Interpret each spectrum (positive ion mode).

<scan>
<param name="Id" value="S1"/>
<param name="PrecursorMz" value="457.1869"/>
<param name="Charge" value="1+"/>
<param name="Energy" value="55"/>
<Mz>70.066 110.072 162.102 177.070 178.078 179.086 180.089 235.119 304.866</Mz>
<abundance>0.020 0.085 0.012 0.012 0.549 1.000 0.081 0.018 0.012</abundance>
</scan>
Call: Best ion formula, uncertain: C26H25N4O4+. (p = 0.66). RT 7.9 min.
Assigned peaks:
- m/z 110.072 C5H8N3+
- m/z 178.078 C14H10+•
- m/z 179.086 C14H11+
Structure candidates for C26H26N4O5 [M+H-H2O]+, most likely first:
- O=C(NC(Cc1cnc[nH]1)C(=O)N1CCCC1C(=O)O)OCC1c2ccccc2-c2ccccc21: 30%
- none of these: 70%

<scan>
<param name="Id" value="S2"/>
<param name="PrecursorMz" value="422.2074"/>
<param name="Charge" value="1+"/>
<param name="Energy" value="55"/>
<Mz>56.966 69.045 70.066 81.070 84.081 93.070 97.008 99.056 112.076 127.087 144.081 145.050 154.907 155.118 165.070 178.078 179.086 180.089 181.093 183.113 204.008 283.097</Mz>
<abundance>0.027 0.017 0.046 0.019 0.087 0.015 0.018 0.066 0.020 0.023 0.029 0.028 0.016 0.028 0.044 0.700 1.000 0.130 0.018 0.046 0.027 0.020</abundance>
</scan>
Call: Best ion formula, uncertain: C24H28N3O4+. This ion alone may not settle the call. (p = 0.75). RT 8.0 min.
Assigned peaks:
- m/z 70.066 C4H8N+
- m/z 84.081 C5H10N+
- m/z 99.056 C4H7N2O+
- m/z 165.070 C13H9+
- m/z 178.078 C14H10+•
- m/z 179.086 C14H11+
- m/z 183.113 C9H15N2O2+

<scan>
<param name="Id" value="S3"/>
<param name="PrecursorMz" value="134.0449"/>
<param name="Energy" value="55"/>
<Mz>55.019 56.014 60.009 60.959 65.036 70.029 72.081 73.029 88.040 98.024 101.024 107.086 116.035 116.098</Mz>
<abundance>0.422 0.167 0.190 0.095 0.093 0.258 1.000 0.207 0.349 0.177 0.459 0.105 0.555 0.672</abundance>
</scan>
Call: C4H8NO4+; most likely C4H7NO4 as [M+H]+. No structure assigned. (p = 0.98). RT 8.0 min.
Assigned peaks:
- m/z 55.019 C3H3O+ loss of CH5NO3
- m/z 56.014 C2H2NO+ loss of C2H6O3
- m/z 60.009 CH2NO2+ loss of C3H6O2
- m/z 70.029 C3H4NO+ loss of CH2O2 + H2O
- m/z 73.029 C3H5O2+ loss of CH3NO2
- m/z 88.040 C3H6NO2+ loss of CH2O2
- m/z 98.024 C4H4NO2+ loss of 2 H2O
- m/z 116.035 C4H6NO3+ loss of H2O
Structure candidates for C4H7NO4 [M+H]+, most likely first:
- 4-(hydroxyamino)-4-oxobutanoic acid, O=C(O)CCC(=O)NO: 39%
- N,4-dihydroxy-3-oxobutanamide, O=C(CO)CC(=O)NO: 5%
- N,4-dihydroxy-2-oxobutanamide, O=C(CCO)C(=O)NO: 4%
- N-hydroperoxy-4-oxobutanamide, O=CCCC(=O)NOO: 4%
- N,N-dihydroxy-4-oxobutanamide, O=CCCC(=O)N(O)O: 4%
- none of these: 44%

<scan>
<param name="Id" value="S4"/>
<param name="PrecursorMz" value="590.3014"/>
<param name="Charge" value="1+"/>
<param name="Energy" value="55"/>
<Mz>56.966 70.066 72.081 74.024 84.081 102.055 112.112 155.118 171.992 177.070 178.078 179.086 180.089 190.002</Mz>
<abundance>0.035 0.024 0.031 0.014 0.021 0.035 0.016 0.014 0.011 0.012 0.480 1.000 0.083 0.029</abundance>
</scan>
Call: Best ion formula, uncertain: C37H40N3O4+. (p = 0.68). RT 8.0 min.
Assigned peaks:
- m/z 178.078 C14H10+•
- m/z 179.086 C14H11+
Structure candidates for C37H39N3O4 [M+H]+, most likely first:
- CN(CCCNC(=O)OCC1c2ccccc2-c2ccccc21)CCCNC(=O)OCC1c2ccccc2-c2ccccc21 (in silico): 9%
- O=C(NCCCCNCCCNC(=O)OCC1c2ccccc2-c2ccccc21)OCC1c2ccccc2-c2ccccc21 (in silico): 5%
- NCCCNCCCCN(C(=O)OCC1c2ccccc2-c2ccccc21)C(=O)OCC1c2ccccc2-c2ccccc21: 3%
- none of these: 83%

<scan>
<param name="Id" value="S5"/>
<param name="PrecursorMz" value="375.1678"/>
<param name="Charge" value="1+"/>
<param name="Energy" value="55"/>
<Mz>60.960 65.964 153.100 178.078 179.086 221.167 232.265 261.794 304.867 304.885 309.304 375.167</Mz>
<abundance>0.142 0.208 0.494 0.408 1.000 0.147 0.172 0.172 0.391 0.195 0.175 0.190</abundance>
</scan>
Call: C21H24N2NaO3+; most likely C21H24N2O3 as [M+Na]+. No structure assigned. Class: Fluorenes. This ion alone may not settle the call. (p = 0.90). RT 8.0 min.
Assigned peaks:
- m/z 153.100 C6H14N2NaO+
- m/z 178.078 C14H10+•
- m/z 179.086 C14H11+ loss of C7H13N2NaO3
- m/z 375.167 C21H24N2NaO3+ (precursor)

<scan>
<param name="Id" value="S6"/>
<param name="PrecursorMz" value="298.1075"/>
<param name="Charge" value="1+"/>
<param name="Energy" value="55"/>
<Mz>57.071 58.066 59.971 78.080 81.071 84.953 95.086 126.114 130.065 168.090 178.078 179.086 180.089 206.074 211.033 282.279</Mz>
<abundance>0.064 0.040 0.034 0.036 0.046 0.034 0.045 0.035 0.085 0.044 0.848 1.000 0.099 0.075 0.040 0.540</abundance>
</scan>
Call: Best ion formula, uncertain: C17H16NO4+. (p = 0.79). RT 8.0 min.
Assigned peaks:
- m/z 57.071 C4H9+
- m/z 81.071 C6H9+
- m/z 95.086 C7H11+
- m/z 130.065 C9H8N+ loss of C8H8O4
- m/z 178.078 C14H10+•
- m/z 179.086 C14H11+ loss of C3H5NO4

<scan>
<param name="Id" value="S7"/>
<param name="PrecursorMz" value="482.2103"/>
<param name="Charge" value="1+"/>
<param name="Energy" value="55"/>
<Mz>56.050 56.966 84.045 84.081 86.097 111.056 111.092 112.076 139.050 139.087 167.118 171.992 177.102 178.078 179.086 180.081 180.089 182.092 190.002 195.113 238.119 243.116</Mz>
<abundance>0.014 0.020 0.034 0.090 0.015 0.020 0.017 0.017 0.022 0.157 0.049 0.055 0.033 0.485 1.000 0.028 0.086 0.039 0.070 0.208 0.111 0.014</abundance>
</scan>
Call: Fragments with one fitting formula: 139.087 C7H11N2O+, 84.081 C5H10N+. Formula: undetermined. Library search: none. RT 8.0 min.

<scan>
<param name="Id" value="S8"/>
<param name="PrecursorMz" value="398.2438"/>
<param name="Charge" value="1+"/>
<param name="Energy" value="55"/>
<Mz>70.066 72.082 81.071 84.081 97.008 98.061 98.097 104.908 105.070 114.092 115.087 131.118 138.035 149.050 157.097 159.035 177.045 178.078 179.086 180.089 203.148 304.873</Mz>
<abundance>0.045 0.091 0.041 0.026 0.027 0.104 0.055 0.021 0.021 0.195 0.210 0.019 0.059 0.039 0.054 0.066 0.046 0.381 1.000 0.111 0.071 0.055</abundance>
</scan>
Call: Candidate ion formulas, none certain: C23H32N3O3+ (score 0.81, explains 65%). If right, neutral C23H31N3O3, [M+H]+. If C23H32N3O3+: fragment formulas: 179.086 C14H11+, 157.097 C7H13N2O2+, 115.087 C5H11N2O+, 114.092 C6H12NO+, 98.097 C6H12N+, 98.061 C5H8NO+, 81.071 C6H9+, 72.082 C4H10N+, 70.066 C4H8N+. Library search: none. RT 8.1 min.

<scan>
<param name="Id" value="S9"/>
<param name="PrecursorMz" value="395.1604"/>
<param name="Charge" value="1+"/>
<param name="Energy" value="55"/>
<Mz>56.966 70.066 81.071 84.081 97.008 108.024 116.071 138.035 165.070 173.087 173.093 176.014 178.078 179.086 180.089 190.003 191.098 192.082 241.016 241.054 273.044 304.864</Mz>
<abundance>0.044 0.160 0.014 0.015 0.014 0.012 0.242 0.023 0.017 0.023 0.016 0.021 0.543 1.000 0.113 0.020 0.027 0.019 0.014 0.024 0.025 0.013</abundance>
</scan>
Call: [M+H]+ of C22H22N2O5; a weak lead is O=C(NCC(=O)N1CCCC1C(=O)O)OCC1c2ccccc2-c2ccccc21 or something close to it. (p = 0.56). RT 8.1 min.
Assigned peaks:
- m/z 70.066 C4H8N+
- m/z 116.071 C5H10NO2+
- m/z 178.078 C14H10+•
- m/z 179.086 C14H11+
Structure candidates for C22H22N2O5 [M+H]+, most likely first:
- O=C(NCC(=O)N1CCCC1C(=O)O)OCC1c2ccccc2-c2ccccc21: 56%
- O=C(O)CN(C(=O)CNC(=O)OCC1c2ccccc2-c2ccccc21)C1CC1: 3%
- CN(C(=O)CNC(=O)OCC1c2ccccc2-c2ccccc21)C1(C(=O)O)CC1: 3%
- C=CCN(CC(=O)O)C(=O)CNC(=O)OCC1c2ccccc2-c2ccccc21: 3%
- none of these: 35%

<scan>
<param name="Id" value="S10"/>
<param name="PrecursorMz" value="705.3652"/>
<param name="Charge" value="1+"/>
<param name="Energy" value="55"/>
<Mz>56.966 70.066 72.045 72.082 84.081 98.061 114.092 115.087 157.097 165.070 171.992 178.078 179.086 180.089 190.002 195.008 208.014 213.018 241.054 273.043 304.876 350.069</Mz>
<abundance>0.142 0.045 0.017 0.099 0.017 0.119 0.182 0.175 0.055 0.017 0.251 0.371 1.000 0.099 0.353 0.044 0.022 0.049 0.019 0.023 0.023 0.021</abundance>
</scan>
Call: Best ion formula, uncertain: C42H49N4O6+. (p = 0.68). RT 8.1 min.
Assigned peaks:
- m/z 70.066 C4H8N+
- m/z 72.082 C4H10N+
- m/z 98.061 C5H8NO+
- m/z 114.092 C6H12NO+
- m/z 115.087 C5H11N2O+
- m/z 157.097 C7H13N2O2+
- m/z 178.078 C14H10+•
- m/z 179.086 C14H11+

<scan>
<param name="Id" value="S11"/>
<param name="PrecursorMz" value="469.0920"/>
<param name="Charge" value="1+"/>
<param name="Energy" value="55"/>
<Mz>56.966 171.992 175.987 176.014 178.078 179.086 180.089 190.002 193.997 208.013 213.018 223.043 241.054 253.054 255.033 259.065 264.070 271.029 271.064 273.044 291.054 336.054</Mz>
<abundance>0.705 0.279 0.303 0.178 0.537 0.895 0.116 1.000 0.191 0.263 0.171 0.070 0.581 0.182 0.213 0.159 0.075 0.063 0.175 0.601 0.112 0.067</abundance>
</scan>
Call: Reads as calcium adduct ion (CaC15H27NO11S+). (p = 0.57). RT 8.1 min.

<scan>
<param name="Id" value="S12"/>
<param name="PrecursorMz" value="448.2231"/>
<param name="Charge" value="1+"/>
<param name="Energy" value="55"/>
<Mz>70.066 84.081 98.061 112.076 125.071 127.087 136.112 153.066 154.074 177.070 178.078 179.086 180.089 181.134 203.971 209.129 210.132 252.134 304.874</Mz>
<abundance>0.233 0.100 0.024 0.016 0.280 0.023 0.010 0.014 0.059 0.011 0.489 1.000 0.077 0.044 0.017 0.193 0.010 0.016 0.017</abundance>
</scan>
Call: C26H30N3O4+; most likely C26H29N3O4 as [M+H]+. No structure assigned. (p = 0.87). RT 8.1 min.
Assigned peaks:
- m/z 70.066 C4H8N+
- m/z 84.081 C5H10N+
- m/z 125.071 C6H9N2O+
- m/z 178.078 C14H10+•
- m/z 179.086 C14H11+
- m/z 181.134 C10H17N2O+
- m/z 209.129 C11H17N2O2+
Structure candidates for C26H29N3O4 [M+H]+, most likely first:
- O=C(NCCCCC1NC(=O)C2CCCN2C1=O)OCC1c2ccccc2-c2ccccc21 (in silico): 16%
- none of these: 84%

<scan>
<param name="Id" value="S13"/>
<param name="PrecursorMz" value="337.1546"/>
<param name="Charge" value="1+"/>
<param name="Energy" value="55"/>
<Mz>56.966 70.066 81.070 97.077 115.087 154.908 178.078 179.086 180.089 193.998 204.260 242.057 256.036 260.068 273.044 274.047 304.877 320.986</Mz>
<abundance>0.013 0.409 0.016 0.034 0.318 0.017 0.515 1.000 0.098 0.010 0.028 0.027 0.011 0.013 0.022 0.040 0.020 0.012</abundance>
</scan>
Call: C20H21N2O3+; most likely C20H20N2O3 as [M+H]+. No structure assigned. Class: Fluorenes. (p = 0.88). RT 8.1 min.
Assigned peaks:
- m/z 70.066 C4H8N+
- m/z 115.087 C5H11N2O+
- m/z 178.078 C14H10+•
- m/z 179.086 C14H11+ loss of C6H10N2O3
Structure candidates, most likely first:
- O=C(NC1CCCNC1=O)OCC1c2ccccc2-c2ccccc21 as [M+H]+ (in silico): 16%
- NCCCC(NC(=O)OCC1c2ccccc2-c2ccccc21)C(=O)O as [M+H-H2O]+: 12%
- none of these: 72%

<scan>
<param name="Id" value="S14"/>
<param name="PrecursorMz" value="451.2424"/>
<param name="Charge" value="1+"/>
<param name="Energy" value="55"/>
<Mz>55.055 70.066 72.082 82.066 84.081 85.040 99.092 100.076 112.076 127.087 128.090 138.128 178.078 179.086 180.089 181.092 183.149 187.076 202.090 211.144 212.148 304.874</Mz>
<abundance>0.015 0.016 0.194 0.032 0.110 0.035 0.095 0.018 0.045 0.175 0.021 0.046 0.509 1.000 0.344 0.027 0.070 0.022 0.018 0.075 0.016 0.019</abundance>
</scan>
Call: Fragments with one fitting formula: 127.087 C6H11N2O+, 99.092 C5H11N2+, 84.081 C5H10N+, 72.082 C4H10N+. Formula: undetermined. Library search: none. RT 8.1 min.

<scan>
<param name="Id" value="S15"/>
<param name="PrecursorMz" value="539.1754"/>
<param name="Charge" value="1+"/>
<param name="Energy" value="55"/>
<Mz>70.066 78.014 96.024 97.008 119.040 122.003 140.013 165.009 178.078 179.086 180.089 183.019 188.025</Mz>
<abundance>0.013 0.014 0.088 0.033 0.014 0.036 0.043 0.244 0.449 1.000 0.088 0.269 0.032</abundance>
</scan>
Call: Formula: undetermined. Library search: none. RT 8.1 min.

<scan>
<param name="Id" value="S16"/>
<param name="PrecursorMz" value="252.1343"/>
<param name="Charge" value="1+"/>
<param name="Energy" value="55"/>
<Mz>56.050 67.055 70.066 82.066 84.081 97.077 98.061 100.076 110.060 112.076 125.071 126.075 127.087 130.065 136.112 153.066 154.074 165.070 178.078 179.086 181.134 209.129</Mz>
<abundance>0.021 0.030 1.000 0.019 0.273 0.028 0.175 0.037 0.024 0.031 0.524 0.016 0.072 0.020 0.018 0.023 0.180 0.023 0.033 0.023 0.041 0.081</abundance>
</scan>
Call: Best ion formula, uncertain: C12H18N3O3+. (p = 0.51). RT 8.1 min.
Assigned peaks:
- m/z 70.066 C4H8N+ loss of C8H10N2O3
- m/z 84.081 C5H10N+ loss of C7H8N2O3
- m/z 98.061 C5H8NO+ loss of C7H10N2O2
- m/z 125.071 C6H9N2O+ loss of C6H9NO2
- m/z 127.087 C6H11N2O+ loss of C6H7NO2
- m/z 154.074 C7H10N2O2+•
- m/z 181.134 C10H17N2O+ loss of C2HNO2
- m/z 209.129 C11H17N2O2+ loss of HNCO

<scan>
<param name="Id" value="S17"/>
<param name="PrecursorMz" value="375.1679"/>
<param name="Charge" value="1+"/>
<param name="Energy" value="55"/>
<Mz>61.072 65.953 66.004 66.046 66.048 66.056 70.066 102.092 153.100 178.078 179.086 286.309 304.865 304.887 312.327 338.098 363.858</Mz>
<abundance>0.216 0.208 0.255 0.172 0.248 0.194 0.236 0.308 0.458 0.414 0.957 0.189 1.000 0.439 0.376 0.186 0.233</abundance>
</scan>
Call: Composition C21H24N2NaO3+; not identified further. This ion alone may not settle the call. Much of the strong signal is not assigned to this ion. RT 8.2 min.

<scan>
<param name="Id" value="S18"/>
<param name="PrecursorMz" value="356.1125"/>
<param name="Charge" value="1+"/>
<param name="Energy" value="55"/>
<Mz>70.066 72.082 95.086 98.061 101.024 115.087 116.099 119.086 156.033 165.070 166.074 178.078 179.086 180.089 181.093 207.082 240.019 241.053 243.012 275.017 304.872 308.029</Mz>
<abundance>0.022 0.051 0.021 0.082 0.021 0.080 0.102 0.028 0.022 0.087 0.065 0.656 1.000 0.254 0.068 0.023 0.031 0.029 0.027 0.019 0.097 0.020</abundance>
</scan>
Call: Best ion formula, uncertain: C19H18NO6+. (p = 0.80). RT 8.2 min.
Assigned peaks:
- m/z 72.082 C4H10N+
- m/z 98.061 C5H8NO+
- m/z 165.070 C13H9+ loss of C6H9NO6
- m/z 178.078 C14H10+•
- m/z 179.086 C14H11+ loss of C5H7NO6

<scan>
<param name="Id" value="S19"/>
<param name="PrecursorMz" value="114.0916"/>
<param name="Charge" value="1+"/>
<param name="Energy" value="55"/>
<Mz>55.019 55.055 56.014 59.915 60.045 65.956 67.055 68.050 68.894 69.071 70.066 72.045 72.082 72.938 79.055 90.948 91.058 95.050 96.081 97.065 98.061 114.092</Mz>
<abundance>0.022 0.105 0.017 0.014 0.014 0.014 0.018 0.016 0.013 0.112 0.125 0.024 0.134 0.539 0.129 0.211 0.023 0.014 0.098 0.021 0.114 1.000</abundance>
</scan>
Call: Composition C6H12NO+; not identified further. May be an in-source fragment. (p = 1.00). RT 8.2 min.
Assigned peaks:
- m/z 55.019 C3H3O+ loss of C3H9N
- m/z 55.055 C4H7+ loss of C2H5NO
- m/z 69.071 C5H9+ loss of CH3NO
- m/z 70.066 C4H8N+ loss of C2H4O
- m/z 72.045 C3H6NO+ loss of C3H6
- m/z 72.082 C4H10N+ loss of C2H2O
- m/z 79.055 C6H7+ loss of H2O + NH3
- m/z 96.081 C6H10N+ loss of H2O
- m/z 98.061 C5H8NO+ loss of CH4
- m/z 114.092 C6H12NO+ (precursor)

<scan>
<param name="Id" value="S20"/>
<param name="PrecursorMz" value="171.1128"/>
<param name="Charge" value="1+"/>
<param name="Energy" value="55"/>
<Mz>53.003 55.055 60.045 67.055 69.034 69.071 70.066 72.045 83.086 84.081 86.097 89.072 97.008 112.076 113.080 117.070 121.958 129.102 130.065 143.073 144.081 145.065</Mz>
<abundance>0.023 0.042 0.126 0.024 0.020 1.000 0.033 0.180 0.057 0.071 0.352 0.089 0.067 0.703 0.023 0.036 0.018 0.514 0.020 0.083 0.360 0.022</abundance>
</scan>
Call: C8H15N2O2+; most likely C8H14N2O2 as [M+H]+. No structure assigned. (p = 0.85). RT 8.2 min.
Assigned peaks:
- m/z 55.055 C4H7+ loss of C4H8N2O2
- m/z 60.045 C2H6NO+ loss of C6H9NO
- m/z 69.071 C5H9+ loss of C3H6N2O2
- m/z 72.045 C3H6NO+ loss of C5H9NO
- m/z 83.086 C6H11+ loss of C2H4N2O2
- m/z 84.081 C5H10N+ loss of C3H5NO2
- m/z 86.097 C5H12N+ loss of C3H3NO2
- m/z 89.072 C3H9N2O+ loss of C5H6O
- m/z 112.076 C6H10NO+ loss of C2H5NO
- m/z 129.102 C6H13N2O+ loss of C2H2O

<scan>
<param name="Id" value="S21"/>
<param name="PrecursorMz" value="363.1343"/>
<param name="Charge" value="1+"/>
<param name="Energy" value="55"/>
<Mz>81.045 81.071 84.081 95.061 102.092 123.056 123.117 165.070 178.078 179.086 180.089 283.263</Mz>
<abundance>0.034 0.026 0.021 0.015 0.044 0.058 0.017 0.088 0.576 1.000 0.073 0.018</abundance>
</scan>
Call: Best ion formula, uncertain: C21H19N2O4+. (p = 0.61). RT 8.3 min.
Assigned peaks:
- m/z 123.056 C6H7N2O+
- m/z 165.070 C13H9+ loss of C8H10N2O4
- m/z 178.078 C14H10+•
- m/z 179.086 C14H11+ loss of C7H8N2O4
Structure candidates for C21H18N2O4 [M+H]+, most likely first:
- Cn1cc(NC(=O)OCC2c3ccccc3-c3ccccc32)cc1C(=O)O: 49%
- none of these: 51%

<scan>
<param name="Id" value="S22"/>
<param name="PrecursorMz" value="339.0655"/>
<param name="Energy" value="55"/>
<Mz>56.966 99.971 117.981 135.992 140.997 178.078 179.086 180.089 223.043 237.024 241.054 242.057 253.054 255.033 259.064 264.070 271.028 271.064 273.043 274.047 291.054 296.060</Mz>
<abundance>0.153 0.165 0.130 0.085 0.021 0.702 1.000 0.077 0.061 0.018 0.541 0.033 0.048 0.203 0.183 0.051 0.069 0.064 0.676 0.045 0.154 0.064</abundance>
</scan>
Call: Reads as calcium adduct ion (CaC16H15N2O4+). (p = 0.50). RT 8.3 min.

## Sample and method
Species: Bacteroides thetaiotaomicron
Mass spectrometer: Thermo Q-Exactive HF
Run details: treatment: 13C-labelled inulin tracer; strain: ATCC 29148; time: 24 h; method: Fmoc-derivatization-LC-HRMS; material: microbial cells; sample source: Bacteroides thetaiotaomicron cells
Data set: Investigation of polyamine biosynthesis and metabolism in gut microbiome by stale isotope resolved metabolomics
